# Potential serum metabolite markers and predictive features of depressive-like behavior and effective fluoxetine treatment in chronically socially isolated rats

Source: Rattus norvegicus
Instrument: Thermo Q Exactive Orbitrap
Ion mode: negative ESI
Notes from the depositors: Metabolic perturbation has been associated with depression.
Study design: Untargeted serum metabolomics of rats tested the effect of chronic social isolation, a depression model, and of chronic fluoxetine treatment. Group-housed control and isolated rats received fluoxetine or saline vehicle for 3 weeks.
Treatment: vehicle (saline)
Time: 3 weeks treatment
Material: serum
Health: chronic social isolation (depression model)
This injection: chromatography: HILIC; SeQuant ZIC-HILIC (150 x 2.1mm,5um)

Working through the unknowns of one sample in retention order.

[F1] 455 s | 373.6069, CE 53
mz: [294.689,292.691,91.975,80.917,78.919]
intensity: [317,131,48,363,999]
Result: Likely inorganic or metal-containing ion. Estimated probability 0.80.

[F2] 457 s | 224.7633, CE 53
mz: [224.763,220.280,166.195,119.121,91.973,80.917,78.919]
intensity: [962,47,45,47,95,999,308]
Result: Likely inorganic or metal-containing ion. A better scan would help confirm this. Estimated probability 0.76.

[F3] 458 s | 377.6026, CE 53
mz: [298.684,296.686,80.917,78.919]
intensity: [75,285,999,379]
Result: Likely inorganic or metal-containing ion. Estimated probability 0.80.

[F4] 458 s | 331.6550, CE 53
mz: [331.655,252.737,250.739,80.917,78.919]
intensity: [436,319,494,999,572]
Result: Likely inorganic or metal-containing ion. Estimated probability 0.80.

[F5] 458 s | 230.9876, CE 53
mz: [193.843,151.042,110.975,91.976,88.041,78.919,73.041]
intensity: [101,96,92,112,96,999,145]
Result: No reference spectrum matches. Ranked ion formulas (unconfirmed): C6H8BrN4O- (47% of fragment height).

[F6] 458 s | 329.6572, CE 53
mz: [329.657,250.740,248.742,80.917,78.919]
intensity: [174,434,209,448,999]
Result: Likely inorganic or metal-containing ion. Estimated probability 0.80.

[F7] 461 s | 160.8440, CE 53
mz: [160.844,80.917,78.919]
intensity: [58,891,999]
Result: Likely inorganic or metal-containing ion. Estimated probability 0.65.

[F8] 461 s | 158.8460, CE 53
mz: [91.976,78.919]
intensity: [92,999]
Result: Likely inorganic or metal-containing ion. Estimated probability 0.65.

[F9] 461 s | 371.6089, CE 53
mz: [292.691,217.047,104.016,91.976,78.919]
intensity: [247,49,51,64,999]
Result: Likely inorganic or metal-containing ion. Estimated probability 0.80.

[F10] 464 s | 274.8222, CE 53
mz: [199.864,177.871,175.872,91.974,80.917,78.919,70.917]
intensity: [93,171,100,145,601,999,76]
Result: Likely inorganic or metal-containing ion. Estimated probability 0.80.

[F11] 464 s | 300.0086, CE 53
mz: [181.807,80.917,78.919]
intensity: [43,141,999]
assignment: [null,null,"Br-"]
Result: Best ion formula, uncertain: C8H15BrNO6-. Estimated probability 0.59.
Ranked candidates for C8H16BrNO6 [M-H]-: O=C(CBr)NCC(O)C(O)C(O)C(O)CO: 0.11; not listed: 0.89

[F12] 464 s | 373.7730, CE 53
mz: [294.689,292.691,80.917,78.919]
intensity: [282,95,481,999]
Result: Likely inorganic or metal-containing ion. Estimated probability 0.80. The spectrum may be mixed.

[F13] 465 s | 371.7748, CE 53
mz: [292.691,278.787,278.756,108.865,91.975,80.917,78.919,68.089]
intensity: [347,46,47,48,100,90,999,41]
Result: Likely inorganic or metal-containing ion. Estimated probability 0.80. The spectrum may be mixed.

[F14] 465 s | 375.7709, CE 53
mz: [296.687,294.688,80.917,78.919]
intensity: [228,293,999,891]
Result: Likely inorganic or metal-containing ion. Estimated probability 0.80. The spectrum may be mixed.

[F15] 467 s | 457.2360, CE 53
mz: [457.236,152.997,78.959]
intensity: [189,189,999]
assignment: ["precursor","C3H6O5P-","O3P-"]
Result: Tentatively the lipid LPA 20:4 (C23H39O7P, [M-H]-). A better scan would help confirm this. Estimated probability 0.56.

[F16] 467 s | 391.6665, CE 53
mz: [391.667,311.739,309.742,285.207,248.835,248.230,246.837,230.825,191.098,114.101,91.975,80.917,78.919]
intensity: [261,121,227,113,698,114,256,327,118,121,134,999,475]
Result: Likely inorganic or metal-containing ion. Estimated probability 0.80.
